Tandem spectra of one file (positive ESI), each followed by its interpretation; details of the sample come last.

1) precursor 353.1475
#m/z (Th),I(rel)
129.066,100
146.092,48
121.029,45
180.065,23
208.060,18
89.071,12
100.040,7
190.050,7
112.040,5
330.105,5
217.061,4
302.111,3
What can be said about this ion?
By mass alone: 146.092 C5H12N3O2+, 129.066 C5H9N2O2+, 112.040 C5H6NO2+, 100.040 C4H6NO2+, 89.071 C3H9N2O+. No confident formula. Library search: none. RT 171 s.

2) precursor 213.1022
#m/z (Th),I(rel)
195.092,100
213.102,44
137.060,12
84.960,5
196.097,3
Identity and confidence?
Ion formula probably C13H13N2O+. This scan alone may not settle the call. Confidence 0.81. RT 184 s.
Possible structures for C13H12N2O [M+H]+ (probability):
Cordysinin C, CC(O)c1nccc2c1[nH]c1ccccc12 (0.14)
other (0.86)
Fragment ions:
195.092 = C13H11N2+ (H2O lost)
213.102 = precursor

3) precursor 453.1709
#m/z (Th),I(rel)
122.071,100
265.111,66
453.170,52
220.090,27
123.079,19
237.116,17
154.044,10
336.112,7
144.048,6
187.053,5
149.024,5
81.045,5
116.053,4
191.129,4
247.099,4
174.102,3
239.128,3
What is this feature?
Ion formula probably C22H25N6O3S+. Confidence 0.57. RT 194 s.
Fragment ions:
81.045 = C4H5N2+
122.071 = C6H8N3+
123.079 = C6H9N3+•
144.048 = C6H10NOS+
154.044 = C6H8N3S+
220.090 = C11H14N3S+
237.116 = C11H17N4S+
265.111 = C12H17N4OS+
336.112 = C14H18N5O3S+
453.170 = precursor

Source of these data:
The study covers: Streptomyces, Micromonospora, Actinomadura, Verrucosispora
Acquired on: Q Exactive
Extract: ethyl acetate
Strain: PTE-080
Time: 7 days
Material: bacterial culture crude extract
Method: Q Exactive, C18, positive mode
Medium: medium A1
Project: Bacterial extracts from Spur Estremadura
